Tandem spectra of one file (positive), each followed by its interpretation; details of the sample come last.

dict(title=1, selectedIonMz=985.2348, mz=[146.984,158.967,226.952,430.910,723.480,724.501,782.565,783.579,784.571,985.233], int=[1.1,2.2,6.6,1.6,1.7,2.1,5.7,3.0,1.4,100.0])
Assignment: Reads as siloxane background ion. A better scan would help confirm this. Estimated probability 0.93. RT 12.2 min.

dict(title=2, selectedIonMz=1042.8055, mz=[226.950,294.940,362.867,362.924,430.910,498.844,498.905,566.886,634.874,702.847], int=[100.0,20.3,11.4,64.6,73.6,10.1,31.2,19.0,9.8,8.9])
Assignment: Probably not a sample metabolite as such: salt cluster ion, C15H13O28F3Na15+. Estimated probability 0.95. RT 12.0 min.

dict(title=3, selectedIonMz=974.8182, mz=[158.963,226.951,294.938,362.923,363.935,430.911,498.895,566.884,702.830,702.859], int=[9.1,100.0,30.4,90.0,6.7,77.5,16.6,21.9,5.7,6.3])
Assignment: Probably not a sample metabolite as such: salt cluster ion, C14H14O28Na15+. Estimated probability 0.65. RT 11.6 min.

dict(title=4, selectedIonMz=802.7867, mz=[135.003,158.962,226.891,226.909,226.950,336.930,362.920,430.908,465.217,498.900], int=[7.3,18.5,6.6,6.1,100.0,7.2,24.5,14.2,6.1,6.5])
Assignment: Probably not a sample metabolite as such: salt cluster ion, C9H13O20Cl2Na11K+. Estimated probability 0.68. RT 11.2 min.

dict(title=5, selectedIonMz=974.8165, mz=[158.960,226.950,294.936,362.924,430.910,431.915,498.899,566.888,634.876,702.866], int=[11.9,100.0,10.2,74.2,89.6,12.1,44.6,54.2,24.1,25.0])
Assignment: Probably not a sample metabolite as such: salt cluster ion, C14H14O28Na15+. Estimated probability 0.65. RT 12.2 min.

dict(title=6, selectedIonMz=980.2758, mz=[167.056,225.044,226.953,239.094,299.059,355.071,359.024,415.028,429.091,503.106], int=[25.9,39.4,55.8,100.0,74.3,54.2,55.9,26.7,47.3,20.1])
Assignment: Reads as siloxane background ion. A better scan would help confirm this. Estimated probability 0.93. RT 12.1 min.

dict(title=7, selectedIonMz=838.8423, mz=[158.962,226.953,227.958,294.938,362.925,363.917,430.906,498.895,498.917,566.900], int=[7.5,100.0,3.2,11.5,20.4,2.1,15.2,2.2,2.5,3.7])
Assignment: Probably not a sample metabolite as such: salt cluster ion, C12H8O20F6Na11+. Estimated probability 0.89. RT 11.9 min.

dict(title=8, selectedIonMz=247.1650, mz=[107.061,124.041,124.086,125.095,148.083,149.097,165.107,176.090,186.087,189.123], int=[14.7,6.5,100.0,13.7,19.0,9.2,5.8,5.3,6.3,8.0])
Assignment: Tentative composition C12H19N6+. A better scan would help confirm this. Estimated probability 0.90. RT 12.2 min.
Peaks: 107.061: C6H7N2+ loss of C6H12N4; 124.086: C6H10N3+ loss of C6H9N3

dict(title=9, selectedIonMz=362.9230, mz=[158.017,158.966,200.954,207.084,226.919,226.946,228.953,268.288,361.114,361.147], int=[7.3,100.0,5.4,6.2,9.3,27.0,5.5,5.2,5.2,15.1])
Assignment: Probably not a sample metabolite as such: salt cluster ion, C5HO6F6Na4+. Estimated probability 0.96. RT 11.9 min.

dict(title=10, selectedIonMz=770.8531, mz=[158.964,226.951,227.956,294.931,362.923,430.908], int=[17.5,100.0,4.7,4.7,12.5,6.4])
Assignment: Probably not a sample metabolite as such: salt cluster ion, C11H7O18F6Na10+. A better scan would help confirm this. Estimated probability 0.88. RT 11.2 min.

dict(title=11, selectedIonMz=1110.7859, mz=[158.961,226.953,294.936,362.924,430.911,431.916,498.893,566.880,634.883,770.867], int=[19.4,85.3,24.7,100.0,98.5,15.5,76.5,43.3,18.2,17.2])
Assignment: Probably not a sample metabolite as such: salt cluster ion, C16H12O28F6Na15+. Estimated probability 0.90. RT 12.0 min.

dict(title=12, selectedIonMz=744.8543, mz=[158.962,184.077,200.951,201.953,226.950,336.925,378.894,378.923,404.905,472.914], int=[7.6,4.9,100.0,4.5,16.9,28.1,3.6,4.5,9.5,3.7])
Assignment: Probably not a sample metabolite as such: salt cluster ion, C8H13O22PNa11+. Estimated probability 0.62. RT 12.3 min.

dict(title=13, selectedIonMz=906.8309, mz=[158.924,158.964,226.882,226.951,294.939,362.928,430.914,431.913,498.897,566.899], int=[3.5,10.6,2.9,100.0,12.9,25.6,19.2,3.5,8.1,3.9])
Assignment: Probably not a sample metabolite as such: salt cluster ion, C13H13O26Na14+. A better scan would help confirm this. Estimated probability 0.88. RT 12.1 min.

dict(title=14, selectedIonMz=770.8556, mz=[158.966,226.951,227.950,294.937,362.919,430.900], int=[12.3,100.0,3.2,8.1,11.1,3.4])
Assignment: Probably not a sample metabolite as such: salt cluster ion, C11H7O18F6Na10+. Estimated probability 0.90. RT 11.8 min.

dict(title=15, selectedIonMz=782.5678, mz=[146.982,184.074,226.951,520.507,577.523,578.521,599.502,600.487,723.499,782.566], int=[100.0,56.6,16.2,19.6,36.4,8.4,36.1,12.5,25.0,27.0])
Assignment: C42H82NNaO8P+; most likely C42H82NO8P as [M+Na]+. No structure assigned. Estimated probability 0.89. RT 12.1 min.
Peaks: 146.982: C2H5NaO4P+; 577.523: C37H69O4+; 723.499: C39H73NaO8P+ loss of C3H9N; 782.566: C42H82NNaO8P+ (precursor)

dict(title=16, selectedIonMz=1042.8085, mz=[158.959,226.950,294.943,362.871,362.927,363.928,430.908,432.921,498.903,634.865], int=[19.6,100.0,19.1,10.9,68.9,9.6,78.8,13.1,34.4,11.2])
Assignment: Tentative composition C64H109NNaO8+. Another ion of the same compound would help confirm this. Much of the strong signal is not assigned to this ion. RT 11.6 min.

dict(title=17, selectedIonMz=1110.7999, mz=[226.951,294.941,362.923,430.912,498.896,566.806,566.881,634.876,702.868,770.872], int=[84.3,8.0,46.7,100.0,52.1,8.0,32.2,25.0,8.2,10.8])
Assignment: Probably not a sample metabolite as such: salt cluster ion, C16H12O28F6Na15+. Estimated probability 0.90. RT 11.4 min.

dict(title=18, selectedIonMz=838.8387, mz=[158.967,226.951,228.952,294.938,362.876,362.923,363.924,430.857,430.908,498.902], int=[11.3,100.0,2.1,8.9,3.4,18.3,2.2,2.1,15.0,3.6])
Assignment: Probably not a sample metabolite as such: salt cluster ion, C12H8O20F6Na11+. Estimated probability 0.89. RT 11.3 min.

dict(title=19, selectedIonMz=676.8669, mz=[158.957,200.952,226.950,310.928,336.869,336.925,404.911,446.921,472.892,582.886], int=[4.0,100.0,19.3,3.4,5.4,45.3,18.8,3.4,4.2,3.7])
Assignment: Reads as inorganic or metal-containing ion. Estimated probability 0.80. RT 12.3 min.

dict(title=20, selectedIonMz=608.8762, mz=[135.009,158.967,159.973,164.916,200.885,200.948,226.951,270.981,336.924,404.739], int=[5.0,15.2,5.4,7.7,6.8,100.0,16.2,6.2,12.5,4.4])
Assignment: Reads as inorganic or metal-containing ion. Estimated probability 0.80. RT 12.2 min.

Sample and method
Acquired on: maXis
Method: positive mode LC-MS/MS, maXis
Run type: blank
Title: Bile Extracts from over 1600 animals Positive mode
